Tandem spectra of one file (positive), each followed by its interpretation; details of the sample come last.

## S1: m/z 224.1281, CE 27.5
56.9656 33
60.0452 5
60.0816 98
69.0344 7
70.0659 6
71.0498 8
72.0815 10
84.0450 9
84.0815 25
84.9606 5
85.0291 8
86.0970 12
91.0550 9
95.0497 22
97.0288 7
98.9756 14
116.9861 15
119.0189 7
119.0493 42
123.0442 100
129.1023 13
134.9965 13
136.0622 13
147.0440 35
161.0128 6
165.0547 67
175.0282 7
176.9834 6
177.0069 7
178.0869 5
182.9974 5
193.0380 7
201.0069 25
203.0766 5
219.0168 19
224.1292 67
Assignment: [M]+ of C12H18NO3; best candidate, uncertain: tyrosine betaine, C[N+](C)(C)C(Cc1ccc(O)cc1)C(=O)O. Class: Carboxylic acids and derivatives.
Fragment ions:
  60.0452 C2H6NO+
  60.0816 C3H10N+
  69.0344 C4H5O+
  70.0659 C4H8N+
  71.0498 C4H7O+
  72.0815 C4H10N+
  84.0450 C4H6NO+
  84.0815 C5H10N+
  85.0291 C4H5O2+
  86.0970 C5H12N+
  91.0550 C7H7+
  95.0497 C6H7O+
  97.0288 C5H5O2+
  119.0493 C8H7O+
  123.0442 C7H7O2+
  147.0440 C9H7O2+
  165.0547 C9H9O3+
  178.0869 C10H12NO2+
  224.1292 C12H18NO3+ precursor
Possible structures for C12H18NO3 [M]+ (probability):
  tyrosine betaine, C[N+](C)(C)C(Cc1ccc(O)cc1)C(=O)O 0.70
  not listed 0.30

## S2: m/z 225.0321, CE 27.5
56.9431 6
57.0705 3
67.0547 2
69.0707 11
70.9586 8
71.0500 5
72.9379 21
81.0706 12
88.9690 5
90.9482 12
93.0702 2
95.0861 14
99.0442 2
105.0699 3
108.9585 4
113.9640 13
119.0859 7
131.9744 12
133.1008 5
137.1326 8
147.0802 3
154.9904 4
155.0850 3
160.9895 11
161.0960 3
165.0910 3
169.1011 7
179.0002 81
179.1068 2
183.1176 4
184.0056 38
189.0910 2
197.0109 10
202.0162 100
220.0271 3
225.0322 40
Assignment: Likely iron adduct ion: FeC8H13N2O2+.

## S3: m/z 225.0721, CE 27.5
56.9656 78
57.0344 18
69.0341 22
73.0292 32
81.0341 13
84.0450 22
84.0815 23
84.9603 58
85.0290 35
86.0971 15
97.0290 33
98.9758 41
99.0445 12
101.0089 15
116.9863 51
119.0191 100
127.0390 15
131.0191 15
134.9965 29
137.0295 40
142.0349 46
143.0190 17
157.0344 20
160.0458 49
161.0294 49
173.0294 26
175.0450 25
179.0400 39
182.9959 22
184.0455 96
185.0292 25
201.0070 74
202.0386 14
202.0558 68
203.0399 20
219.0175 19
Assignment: By mass alone: 127.0390 C6H7O3+, 99.0445 C5H7O2+, 97.0290 C5H5O2+, 85.0290 C4H5O2+, 81.0341 C5H5O+, 69.0341 C4H5O+. Formula: undetermined. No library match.

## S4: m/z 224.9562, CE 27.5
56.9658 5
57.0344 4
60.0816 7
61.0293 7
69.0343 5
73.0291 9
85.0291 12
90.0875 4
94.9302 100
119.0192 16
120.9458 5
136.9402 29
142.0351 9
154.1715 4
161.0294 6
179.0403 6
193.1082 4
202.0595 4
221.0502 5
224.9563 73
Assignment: Formula: undetermined. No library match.

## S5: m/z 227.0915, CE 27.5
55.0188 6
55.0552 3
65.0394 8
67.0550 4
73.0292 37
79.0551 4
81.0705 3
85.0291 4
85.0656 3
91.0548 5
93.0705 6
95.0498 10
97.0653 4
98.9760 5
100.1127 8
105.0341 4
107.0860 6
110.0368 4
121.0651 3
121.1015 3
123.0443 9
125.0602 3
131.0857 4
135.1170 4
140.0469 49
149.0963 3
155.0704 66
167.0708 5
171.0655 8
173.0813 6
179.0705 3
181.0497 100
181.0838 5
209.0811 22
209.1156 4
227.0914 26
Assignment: [M+H]+ of C11H14O5; best candidate, uncertain: COc1cc(C(=O)CCO)cc(OC)c1O. Class: Organooxygen compounds.
Fragment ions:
  55.0188 C3H3O+
  65.0394 C5H5+
  67.0550 C5H7+
  73.0292 C3H5O2+
  91.0548 C7H7+
  93.0705 C7H9+
  95.0498 C6H7O+
  97.0653 C6H9O+
  107.0860 C8H11+
  123.0443 C7H7O2+
  140.0469 C7H8O3+•
  155.0704 C8H11O3+
  167.0708 C9H11O3+
  171.0655 C8H11O4+
  173.0813 C8H13O4+
  181.0497 C9H9O4+
  209.0811 C11H13O4+
  227.0914 C11H15O5+ precursor
Possible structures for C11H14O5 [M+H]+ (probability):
  COc1cc(C(=O)CCO)cc(OC)c1O 0.67
  not listed 0.33

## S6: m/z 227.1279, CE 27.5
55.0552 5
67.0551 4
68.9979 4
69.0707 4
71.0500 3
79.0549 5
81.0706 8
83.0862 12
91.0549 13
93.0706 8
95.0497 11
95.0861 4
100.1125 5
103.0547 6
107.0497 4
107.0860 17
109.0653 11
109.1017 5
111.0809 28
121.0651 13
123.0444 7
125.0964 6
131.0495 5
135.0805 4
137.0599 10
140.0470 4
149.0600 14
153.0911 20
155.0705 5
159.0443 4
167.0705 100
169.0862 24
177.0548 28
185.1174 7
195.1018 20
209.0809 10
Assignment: C12H19O4+; most likely C12H18O4 as [M+H]+. No structure assigned.
Fragment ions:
  55.0552 C4H7+
  67.0551 C5H7+
  69.0707 C5H9+
  79.0549 C6H7+
  81.0706 C6H9+
  83.0862 C6H11+
  91.0549 C7H7+
  93.0706 C7H9+
  95.0497 C6H7O+
  103.0547 C8H7+
  107.0860 C8H11+
  109.0653 C7H9O+
  109.1017 C8H13+
  111.0809 C7H11O+
  121.0651 C8H9O+
  123.0444 C7H7O2+
  125.0964 C8H13O+
  131.0495 C9H7O+
  135.0805 C9H11O+
  137.0599 C8H9O2+
  149.0600 C9H9O2+
  153.0911 C9H13O2+
  155.0705 C8H11O3+
  167.0705 C9H11O3+
  169.0862 C9H13O3+
  185.1174 C10H17O3+
  195.1018 C11H15O3+

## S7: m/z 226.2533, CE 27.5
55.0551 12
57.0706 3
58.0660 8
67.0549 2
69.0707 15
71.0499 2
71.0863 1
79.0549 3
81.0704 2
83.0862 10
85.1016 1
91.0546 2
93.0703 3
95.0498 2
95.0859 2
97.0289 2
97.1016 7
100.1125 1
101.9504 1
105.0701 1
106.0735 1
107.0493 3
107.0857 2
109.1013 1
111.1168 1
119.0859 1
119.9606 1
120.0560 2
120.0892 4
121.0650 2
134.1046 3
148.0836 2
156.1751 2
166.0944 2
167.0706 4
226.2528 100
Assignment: Best ion formula, uncertain: C15H32N+.
Fragment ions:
  55.0551 C4H7+
  57.0706 C4H9+
  58.0660 C3H8N+
  67.0549 C5H7+
  69.0707 C5H9+
  71.0863 C5H11+
  81.0704 C6H9+
  83.0862 C6H11+
  85.1016 C6H13+
  95.0859 C7H11+
  97.1016 C7H13+
  100.1125 C6H14N+
  109.1013 C8H13+
  111.1168 C8H15+
  156.1751 C10H22N+
  226.2528 C15H32N+ precursor

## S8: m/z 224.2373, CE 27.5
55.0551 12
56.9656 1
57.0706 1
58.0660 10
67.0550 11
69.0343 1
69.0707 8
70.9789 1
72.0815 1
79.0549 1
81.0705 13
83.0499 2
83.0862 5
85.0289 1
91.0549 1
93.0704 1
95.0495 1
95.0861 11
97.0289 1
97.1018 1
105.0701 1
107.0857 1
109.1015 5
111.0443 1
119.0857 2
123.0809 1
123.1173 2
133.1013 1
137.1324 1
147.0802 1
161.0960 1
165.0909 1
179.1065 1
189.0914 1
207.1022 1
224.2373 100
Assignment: C15H30N+; most likely C15H29N as [M+H]+. No structure assigned.
Fragment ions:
  55.0551 C4H7+
  57.0706 C4H9+
  58.0660 C3H8N+
  67.0550 C5H7+
  69.0707 C5H9+
  72.0815 C4H10N+
  79.0549 C6H7+
  81.0705 C6H9+
  83.0862 C6H11+
  93.0704 C7H9+
  95.0861 C7H11+
  97.1018 C7H13+
  107.0857 C8H11+
  109.1015 C8H13+
  123.1173 C9H15+
  137.1324 C10H17+
  224.2373 C15H30N+ precursor

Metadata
Study organism: Solidago canadensis
MS platform: Q Exactive
Data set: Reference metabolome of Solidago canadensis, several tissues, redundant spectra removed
